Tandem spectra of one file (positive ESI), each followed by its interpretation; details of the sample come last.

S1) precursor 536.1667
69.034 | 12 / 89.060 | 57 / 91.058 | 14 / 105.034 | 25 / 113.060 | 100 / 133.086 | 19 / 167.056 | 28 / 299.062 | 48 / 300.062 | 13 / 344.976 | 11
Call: Fragments with one fitting formula: 113.060 C6H9O2+, 89.060 C4H9O2+, 69.034 C4H5O+. Often a marker: 89.060 (polyethylene glycol unit); isomers are possible. Formula: undetermined. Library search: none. It comes off at 933 s.

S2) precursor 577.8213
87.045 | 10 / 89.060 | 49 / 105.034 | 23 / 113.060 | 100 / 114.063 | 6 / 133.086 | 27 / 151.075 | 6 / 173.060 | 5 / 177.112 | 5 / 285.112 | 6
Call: Fragments with one fitting formula: 113.060 C6H9O2+, 89.060 C4H9O2+, 87.045 C4H7O2+. Often a marker: 89.060 (polyethylene glycol unit); isomers are possible. Formula: undetermined. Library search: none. It comes off at 934 s.

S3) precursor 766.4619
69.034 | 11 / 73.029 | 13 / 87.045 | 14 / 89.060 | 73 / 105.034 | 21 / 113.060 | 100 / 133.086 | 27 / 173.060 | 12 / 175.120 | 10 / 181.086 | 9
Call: Fragments with one fitting formula: 113.060 C6H9O2+, 89.060 C4H9O2+, 87.045 C4H7O2+, 73.029 C3H5O2+, 69.034 C4H5O+. Often a marker: 89.060 (polyethylene glycol unit); isomers are possible. Formula: undetermined. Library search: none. It comes off at 934 s.

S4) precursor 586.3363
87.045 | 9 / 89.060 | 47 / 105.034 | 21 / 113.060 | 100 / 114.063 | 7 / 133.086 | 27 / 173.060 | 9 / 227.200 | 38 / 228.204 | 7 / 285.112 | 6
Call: Fragments with one fitting formula: 113.060 C6H9O2+, 89.060 C4H9O2+, 87.045 C4H7O2+. Often a marker: 89.060 (polyethylene glycol unit); isomers are possible. Formula: undetermined. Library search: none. It comes off at 935 s.

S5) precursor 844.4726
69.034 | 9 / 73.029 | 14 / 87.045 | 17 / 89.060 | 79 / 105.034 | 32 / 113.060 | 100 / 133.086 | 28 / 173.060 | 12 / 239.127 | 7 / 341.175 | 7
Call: Fragments with one fitting formula: 113.060 C6H9O2+, 89.060 C4H9O2+, 87.045 C4H7O2+, 73.029 C3H5O2+, 69.034 C4H5O+. Often a marker: 89.060 (polyethylene glycol unit); isomers are possible. Formula: undetermined. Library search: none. It comes off at 935 s.

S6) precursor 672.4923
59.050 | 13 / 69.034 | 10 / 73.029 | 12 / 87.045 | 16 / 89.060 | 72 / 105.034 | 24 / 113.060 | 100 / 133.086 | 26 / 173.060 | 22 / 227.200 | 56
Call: Fragments with one fitting formula: 113.060 C6H9O2+, 89.060 C4H9O2+, 87.045 C4H7O2+, 73.029 C3H5O2+, 69.034 C4H5O+, 59.050 C3H7O+. Often a marker: 89.060 (polyethylene glycol unit); isomers are possible. Formula: undetermined. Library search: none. It comes off at 936 s.

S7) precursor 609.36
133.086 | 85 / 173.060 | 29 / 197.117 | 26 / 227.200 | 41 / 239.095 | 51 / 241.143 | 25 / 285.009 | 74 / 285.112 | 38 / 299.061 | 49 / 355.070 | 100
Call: Formula: undetermined. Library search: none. It comes off at 936 s.

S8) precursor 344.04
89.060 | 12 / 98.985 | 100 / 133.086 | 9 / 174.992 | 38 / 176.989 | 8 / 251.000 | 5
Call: Fragments with one fitting formula: 89.060 C4H9O2+. Formula: undetermined. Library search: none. It comes off at 937 s.

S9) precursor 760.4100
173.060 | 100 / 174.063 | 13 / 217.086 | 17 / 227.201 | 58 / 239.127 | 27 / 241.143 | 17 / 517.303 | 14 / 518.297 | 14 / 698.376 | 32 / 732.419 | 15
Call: Formula: undetermined. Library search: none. It comes off at 938 s.

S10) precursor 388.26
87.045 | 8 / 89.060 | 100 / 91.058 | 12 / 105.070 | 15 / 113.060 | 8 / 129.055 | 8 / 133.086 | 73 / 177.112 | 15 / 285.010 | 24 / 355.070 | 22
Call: Fragments with one fitting formula: 129.055 C6H9O3+, 113.060 C6H9O2+, 105.070 C8H9+, 89.060 C4H9O2+, 87.045 C4H7O2+. Often a marker: 89.060 (polyethylene glycol unit); isomers are possible. Formula: undetermined. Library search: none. It comes off at 939 s.

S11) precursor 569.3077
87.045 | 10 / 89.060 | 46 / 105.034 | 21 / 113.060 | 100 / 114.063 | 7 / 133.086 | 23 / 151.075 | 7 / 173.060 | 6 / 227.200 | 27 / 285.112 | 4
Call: Fragments with one fitting formula: 113.060 C6H9O2+, 89.060 C4H9O2+, 87.045 C4H7O2+. Often a marker: 89.060 (polyethylene glycol unit); isomers are possible. Formula: undetermined. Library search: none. It comes off at 939 s.

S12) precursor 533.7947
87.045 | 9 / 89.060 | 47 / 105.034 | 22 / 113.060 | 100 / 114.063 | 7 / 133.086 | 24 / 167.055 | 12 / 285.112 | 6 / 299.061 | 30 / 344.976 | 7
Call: Fragments with one fitting formula: 113.060 C6H9O2+, 89.060 C4H9O2+, 87.045 C4H7O2+. Often a marker: 89.060 (polyethylene glycol unit); isomers are possible. Formula: undetermined. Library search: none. It comes off at 940 s.

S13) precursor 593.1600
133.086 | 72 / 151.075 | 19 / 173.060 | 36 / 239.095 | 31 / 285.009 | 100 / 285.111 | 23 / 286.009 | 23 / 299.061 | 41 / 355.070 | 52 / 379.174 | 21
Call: Formula: undetermined. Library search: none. It comes off at 940 s.

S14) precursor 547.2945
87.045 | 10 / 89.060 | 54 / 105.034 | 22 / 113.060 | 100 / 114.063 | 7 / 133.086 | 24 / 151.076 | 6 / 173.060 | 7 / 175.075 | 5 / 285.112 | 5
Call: Fragments with one fitting formula: 113.060 C6H9O2+, 89.060 C4H9O2+, 87.045 C4H7O2+. Often a marker: 89.060 (polyethylene glycol unit); isomers are possible. Formula: undetermined. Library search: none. It comes off at 941 s.

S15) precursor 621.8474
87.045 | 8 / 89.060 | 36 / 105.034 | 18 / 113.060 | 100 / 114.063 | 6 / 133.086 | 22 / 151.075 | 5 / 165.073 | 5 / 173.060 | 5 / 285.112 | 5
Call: Fragments with one fitting formula: 113.060 C6H9O2+, 89.060 C4H9O2+, 87.045 C4H7O2+. Often a marker: 89.060 (polyethylene glycol unit); isomers are possible. Formula: undetermined. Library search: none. It comes off at 941 s.

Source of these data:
Source: Theonella swinhoei
Mass spectrometer: Q Exactive
Study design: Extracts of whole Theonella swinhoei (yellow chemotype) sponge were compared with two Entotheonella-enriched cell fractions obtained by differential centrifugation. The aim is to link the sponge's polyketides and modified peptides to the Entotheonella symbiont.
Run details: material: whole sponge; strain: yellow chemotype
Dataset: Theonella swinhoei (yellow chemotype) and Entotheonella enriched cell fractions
